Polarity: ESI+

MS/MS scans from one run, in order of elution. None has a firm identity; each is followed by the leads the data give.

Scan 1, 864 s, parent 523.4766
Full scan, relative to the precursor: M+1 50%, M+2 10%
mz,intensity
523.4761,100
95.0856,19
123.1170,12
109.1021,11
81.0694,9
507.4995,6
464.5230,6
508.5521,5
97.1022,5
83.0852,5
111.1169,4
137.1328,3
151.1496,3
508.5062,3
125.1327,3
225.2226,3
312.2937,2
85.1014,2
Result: Tentative composition C33H63O4+.
Peak formulas, by exact mass: 81.0694: C6H9+ | 83.0852: C6H11+ | 85.1014: C6H13+ | 95.0856: C7H11+ | 97.1022: C7H13+ | 109.1021: C8H13+ | 111.1169: C8H15+ | 123.1170: C9H15+ | 125.1327: C9H17+ | 137.1328: C10H17+ | 151.1496: C11H19+ | 225.2226: C15H29O+ | 523.4761: C33H63O4+ (precursor)

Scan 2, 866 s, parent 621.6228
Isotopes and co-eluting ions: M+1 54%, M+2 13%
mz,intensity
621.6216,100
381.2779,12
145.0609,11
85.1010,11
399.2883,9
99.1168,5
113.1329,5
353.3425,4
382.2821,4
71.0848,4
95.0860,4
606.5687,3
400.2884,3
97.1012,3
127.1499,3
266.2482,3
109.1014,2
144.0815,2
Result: Low-mass fragments fit 145.0609 C5H9N2O3+, 144.0815 C10H10N+, 113.1329 C8H17+, 109.1014 C8H13+, 99.1168 C7H15+, 97.1012 C7H13+, 95.0860 C7H11+, 85.1010 C6H13+, 71.0848 C5H11+.

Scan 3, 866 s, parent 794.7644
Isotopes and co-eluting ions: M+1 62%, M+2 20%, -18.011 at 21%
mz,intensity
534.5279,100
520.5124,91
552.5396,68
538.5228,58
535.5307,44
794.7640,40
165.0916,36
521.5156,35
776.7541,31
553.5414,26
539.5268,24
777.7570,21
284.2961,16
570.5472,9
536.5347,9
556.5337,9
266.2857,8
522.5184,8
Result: [M+H]+ of C50H99NO5; probably CCCCCCCCCCCCCCCC(O)C(CO)NC(=O)CC(CCCCCCCCCCCCCC)OC(=O)CCCCCCCCCCCCCC or a near isomer. Likely class: Fatty Acyls.
Peak formulas, by exact mass: 165.0916: C10H13O2+ | 266.2857: C18H36N+ | 284.2961: C18H38NO+ | 520.5124: C34H66NO2+ | 534.5279: C35H68NO2+ | 538.5228: C34H68NO3+ | 552.5396: C35H70NO3+ | 556.5337: C34H70NO4+ | 570.5472: C35H72NO4+ | 776.7541: C50H98NO4+ (loss of H2O) | 794.7640: C50H100NO5+ (precursor)
Chance of each structure for C50H99NO5 [M+H]+: 23% CCCCCCCCCCCCCCCC(O)C(CO)NC(=O)CC(CCCCCCCCCCCCCC)OC(=O)CCCCCCCCCCCCCC | 77% other

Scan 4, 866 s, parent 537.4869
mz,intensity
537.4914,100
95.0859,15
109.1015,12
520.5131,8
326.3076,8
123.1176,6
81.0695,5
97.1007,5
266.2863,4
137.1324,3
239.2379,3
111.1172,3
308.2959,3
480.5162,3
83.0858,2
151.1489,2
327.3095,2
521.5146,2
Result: Tentative composition C34H65O4+. The spectrum may be mixed.
Peak formulas, by exact mass: 81.0695: C6H9+ | 83.0858: C6H11+ | 95.0859: C7H11+ | 97.1007: C7H13+ | 109.1015: C8H13+ | 111.1172: C8H15+ | 123.1176: C9H15+ | 137.1324: C10H17+ | 151.1489: C11H19+ | 239.2379: C16H31O+ | 537.4914: C34H65O4+ (precursor)

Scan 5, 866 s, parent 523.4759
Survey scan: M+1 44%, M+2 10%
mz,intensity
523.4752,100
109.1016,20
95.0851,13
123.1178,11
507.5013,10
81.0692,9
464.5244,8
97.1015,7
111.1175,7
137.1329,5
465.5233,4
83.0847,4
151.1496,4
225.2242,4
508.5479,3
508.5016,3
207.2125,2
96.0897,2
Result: Tentative composition C33H63O4+.
Peak formulas, by exact mass: 81.0692: C6H9+ | 95.0851: C7H11+ | 97.1015: C7H13+ | 109.1016: C8H13+ | 111.1175: C8H15+ | 123.1178: C9H15+ | 137.1329: C10H17+ | 151.1496: C11H19+ | 207.2125: C15H27+ | 523.4752: C33H63O4+ (precursor)

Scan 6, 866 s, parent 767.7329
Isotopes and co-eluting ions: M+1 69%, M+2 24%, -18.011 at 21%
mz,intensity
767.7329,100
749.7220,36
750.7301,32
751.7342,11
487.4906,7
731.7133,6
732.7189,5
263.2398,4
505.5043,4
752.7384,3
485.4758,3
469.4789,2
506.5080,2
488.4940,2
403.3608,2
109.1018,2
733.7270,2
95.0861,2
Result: Mass differences fit H2O to 749.7220, 2 H2O to 731.7133. Low-mass fragments fit 109.1018 C8H13+.

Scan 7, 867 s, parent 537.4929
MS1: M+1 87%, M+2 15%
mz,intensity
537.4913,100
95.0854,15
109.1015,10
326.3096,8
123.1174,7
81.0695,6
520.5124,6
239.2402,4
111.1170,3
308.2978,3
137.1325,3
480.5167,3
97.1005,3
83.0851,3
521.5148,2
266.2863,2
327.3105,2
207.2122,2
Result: Low-mass fragments fit 137.1325 C10H17+, 123.1174 C9H15+, 111.1170 C8H15+, 109.1015 C8H13+, 97.1005 C7H13+, 95.0854 C7H11+, 83.0851 C6H11+, 81.0695 C6H9+.

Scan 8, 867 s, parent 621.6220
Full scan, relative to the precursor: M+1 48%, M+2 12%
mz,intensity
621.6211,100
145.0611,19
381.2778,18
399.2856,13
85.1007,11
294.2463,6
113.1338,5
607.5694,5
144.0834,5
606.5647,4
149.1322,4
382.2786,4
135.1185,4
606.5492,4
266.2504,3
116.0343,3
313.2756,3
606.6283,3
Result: Low-mass fragments fit 145.0611 C5H9N2O3+, 116.0343 C4H6NO3+, 113.1338 C8H17+, 85.1007 C6H13+.

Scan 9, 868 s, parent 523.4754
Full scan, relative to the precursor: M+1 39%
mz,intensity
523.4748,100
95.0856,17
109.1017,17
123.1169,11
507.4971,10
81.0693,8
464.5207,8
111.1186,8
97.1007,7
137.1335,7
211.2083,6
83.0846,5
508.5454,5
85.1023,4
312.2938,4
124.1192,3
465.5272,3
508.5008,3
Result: Tentative formulas, best first: C33H63O4+ (score 0.62, explains 47%). If right, neutral C33H62O4, [M+H]+. If C33H63O4+: assigned ions: 137.1335 C10H17+, 123.1169 C9H15+, 109.1017 C8H13+, 97.1007 C7H13+, 95.0856 C7H11+, 85.1023 C6H13+, 81.0693 C6H9+.

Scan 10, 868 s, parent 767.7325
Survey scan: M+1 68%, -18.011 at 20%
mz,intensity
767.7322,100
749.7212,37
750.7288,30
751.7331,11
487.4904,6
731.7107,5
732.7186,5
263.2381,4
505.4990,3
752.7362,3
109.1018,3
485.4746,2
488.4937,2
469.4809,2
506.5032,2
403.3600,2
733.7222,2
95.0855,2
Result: Mass differences fit H2O to 749.7212, 2 H2O to 731.7107. Low-mass fragments fit 109.1018 C8H13+.

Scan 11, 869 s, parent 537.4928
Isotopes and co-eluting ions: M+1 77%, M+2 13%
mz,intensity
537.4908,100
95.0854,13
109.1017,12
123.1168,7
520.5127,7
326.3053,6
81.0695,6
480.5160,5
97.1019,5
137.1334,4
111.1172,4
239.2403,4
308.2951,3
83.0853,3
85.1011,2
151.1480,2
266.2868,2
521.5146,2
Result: Tentative composition C34H65O4+.
Peak formulas, by exact mass: 81.0695: C6H9+ | 83.0853: C6H11+ | 85.1011: C6H13+ | 95.0854: C7H11+ | 97.1019: C7H13+ | 109.1017: C8H13+ | 111.1172: C8H15+ | 123.1168: C9H15+ | 137.1334: C10H17+ | 151.1480: C11H19+ | 537.4908: C34H65O4+ (precursor)

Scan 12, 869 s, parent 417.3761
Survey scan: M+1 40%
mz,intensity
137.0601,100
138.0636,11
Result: Tentative composition C28H49O2+.
Peak formulas, by exact mass: 137.0601: C8H9O2+

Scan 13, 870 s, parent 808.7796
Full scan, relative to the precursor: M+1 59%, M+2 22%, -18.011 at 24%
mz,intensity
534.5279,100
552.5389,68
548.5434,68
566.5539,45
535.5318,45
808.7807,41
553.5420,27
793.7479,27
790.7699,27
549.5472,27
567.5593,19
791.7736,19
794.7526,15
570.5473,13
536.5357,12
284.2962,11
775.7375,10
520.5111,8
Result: Ion C51H102NO5+, likely [M+H]+ of C51H101NO5; structure open.
Peak formulas, by exact mass: 284.2962: C18H38NO+ | 520.5111: C34H66NO2+ | 534.5279: C35H68NO2+ | 548.5434: C36H70NO2+ | 552.5389: C35H70NO3+ | 566.5539: C36H72NO3+ | 570.5473: C35H72NO4+ | 790.7699: C51H100NO4+ (loss of H2O) | 808.7807: C51H102NO5+ (precursor)

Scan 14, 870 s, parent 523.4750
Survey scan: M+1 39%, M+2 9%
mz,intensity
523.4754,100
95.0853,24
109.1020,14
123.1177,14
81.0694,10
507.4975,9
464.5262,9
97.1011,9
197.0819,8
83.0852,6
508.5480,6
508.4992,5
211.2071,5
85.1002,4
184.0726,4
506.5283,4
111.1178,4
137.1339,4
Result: Tentative composition C33H63O4+.
Peak formulas, by exact mass: 81.0694: C6H9+ | 83.0852: C6H11+ | 95.0853: C7H11+ | 97.1011: C7H13+ | 109.1020: C8H13+ | 111.1178: C8H15+ | 123.1177: C9H15+ | 137.1339: C10H17+ | 211.2071: C14H27O+ | 523.4754: C33H63O4+ (precursor)

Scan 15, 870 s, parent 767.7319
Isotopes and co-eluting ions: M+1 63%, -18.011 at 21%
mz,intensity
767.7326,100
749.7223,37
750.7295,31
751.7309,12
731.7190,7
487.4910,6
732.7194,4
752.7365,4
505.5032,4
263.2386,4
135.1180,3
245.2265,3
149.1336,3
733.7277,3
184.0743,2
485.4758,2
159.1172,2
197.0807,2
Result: Mass differences fit H2O to 749.7223. Low-mass fragments fit 159.1172 C12H15+, 149.1336 C11H17+, 135.1180 C10H15+.

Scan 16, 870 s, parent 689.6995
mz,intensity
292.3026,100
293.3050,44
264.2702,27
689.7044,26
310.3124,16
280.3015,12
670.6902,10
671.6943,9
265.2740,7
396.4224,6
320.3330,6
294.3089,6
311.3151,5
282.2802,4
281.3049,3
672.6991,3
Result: A weak lead: Cer 46:1;O2, C46H91NO3, [M+H-H2O]+. The selected precursor is its M+1 isotope peak. The spectrum may be mixed.

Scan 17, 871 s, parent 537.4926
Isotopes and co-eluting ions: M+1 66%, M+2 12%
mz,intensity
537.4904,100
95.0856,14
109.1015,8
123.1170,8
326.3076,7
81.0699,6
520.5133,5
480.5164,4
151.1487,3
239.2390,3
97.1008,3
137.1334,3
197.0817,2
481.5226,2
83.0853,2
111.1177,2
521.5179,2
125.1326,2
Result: Tentative composition C34H65O4+.
Peak formulas, by exact mass: 81.0699: C6H9+ | 83.0853: C6H11+ | 95.0856: C7H11+ | 97.1008: C7H13+ | 109.1015: C8H13+ | 111.1177: C8H15+ | 123.1170: C9H15+ | 125.1326: C9H17+ | 137.1334: C10H17+ | 151.1487: C11H19+ | 239.2390: C16H31O+ | 537.4904: C34H65O4+ (precursor)

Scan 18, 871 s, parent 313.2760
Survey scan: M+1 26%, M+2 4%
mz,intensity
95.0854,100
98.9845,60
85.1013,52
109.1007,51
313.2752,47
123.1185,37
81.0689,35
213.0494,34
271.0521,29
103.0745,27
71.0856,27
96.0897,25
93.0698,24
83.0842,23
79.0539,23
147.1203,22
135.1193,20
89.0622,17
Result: Ion formula C19H37O3+; adduct and structure open. This scan alone may not settle the call.

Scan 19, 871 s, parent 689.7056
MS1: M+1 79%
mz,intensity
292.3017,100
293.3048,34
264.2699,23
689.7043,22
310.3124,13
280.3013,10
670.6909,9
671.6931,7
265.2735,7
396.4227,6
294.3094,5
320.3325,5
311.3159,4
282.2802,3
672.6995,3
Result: A weak lead: Cer 46:1;O2, C46H91NO3, [M+H-H2O]+. The selected precursor is its M+1 isotope peak.

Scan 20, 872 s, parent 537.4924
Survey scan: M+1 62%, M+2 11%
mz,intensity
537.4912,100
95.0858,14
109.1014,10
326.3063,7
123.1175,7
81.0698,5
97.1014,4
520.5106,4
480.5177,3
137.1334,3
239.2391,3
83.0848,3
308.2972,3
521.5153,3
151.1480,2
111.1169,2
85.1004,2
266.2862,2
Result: Tentative composition C34H65O4+.
Peak formulas, by exact mass: 81.0698: C6H9+ | 83.0848: C6H11+ | 85.1004: C6H13+ | 95.0858: C7H11+ | 97.1014: C7H13+ | 109.1014: C8H13+ | 111.1169: C8H15+ | 123.1175: C9H15+ | 137.1334: C10H17+ | 151.1480: C11H19+ | 239.2391: C16H31O+ | 537.4912: C34H65O4+ (precursor)

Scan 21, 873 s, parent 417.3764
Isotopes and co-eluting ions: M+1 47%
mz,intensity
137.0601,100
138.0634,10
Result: Tentative composition C28H49O2+.
Peak formulas, by exact mass: 137.0601: C8H9O2+

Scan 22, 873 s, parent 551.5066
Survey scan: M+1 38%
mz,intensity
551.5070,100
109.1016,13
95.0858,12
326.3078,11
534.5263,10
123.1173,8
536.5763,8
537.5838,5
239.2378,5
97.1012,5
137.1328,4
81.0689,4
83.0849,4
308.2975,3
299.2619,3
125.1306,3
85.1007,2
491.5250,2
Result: Tentative composition C35H67O4+. This spectrum alone may not be enough to confirm it.

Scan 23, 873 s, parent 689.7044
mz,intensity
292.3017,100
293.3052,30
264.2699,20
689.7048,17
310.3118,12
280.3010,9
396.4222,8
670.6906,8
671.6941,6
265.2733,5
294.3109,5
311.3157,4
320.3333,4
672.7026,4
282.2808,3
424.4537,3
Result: A weak lead: Cer 46:1;O2, C46H91NO3, [M+H-H2O]+. The selected precursor is its M+1 isotope peak.

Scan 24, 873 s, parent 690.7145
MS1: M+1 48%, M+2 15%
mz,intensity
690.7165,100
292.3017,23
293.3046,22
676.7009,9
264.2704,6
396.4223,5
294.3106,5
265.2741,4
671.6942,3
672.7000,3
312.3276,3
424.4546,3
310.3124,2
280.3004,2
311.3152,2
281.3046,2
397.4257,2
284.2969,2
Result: Tentative composition C46H92NO2+.
Peak formulas, by exact mass: 264.2704: C18H34N+ | 280.3004: C19H38N+ | 284.2969: C18H38NO+ | 292.3017: C20H38N+ | 310.3124: C20H40NO+ | 312.3276: C20H42NO+ | 396.4223: C26H54NO+ | 424.4546: C28H58NO+ | 672.7000: C46H90NO+ (loss of H2O) | 676.7009: C45H90NO2+ (loss of CH2) | 690.7165: C46H92NO2+ (precursor)

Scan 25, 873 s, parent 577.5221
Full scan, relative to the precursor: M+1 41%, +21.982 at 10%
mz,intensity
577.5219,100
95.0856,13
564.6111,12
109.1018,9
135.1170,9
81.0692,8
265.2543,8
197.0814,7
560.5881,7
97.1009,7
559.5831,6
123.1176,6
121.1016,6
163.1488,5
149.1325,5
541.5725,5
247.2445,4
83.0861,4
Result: Tentative composition C37H69O4+.
Peak formulas, by exact mass: 81.0692: C6H9+ | 83.0861: C6H11+ | 95.0856: C7H11+ | 97.1009: C7H13+ | 109.1018: C8H13+ | 121.1016: C9H13+ | 123.1176: C9H15+ | 135.1170: C10H15+ | 149.1325: C11H17+ | 163.1488: C12H19+ | 197.0814: C10H13O4+ | 247.2445: C18H31+ | 265.2543: C18H33O+ | 577.5219: C37H69O4+ (precursor)
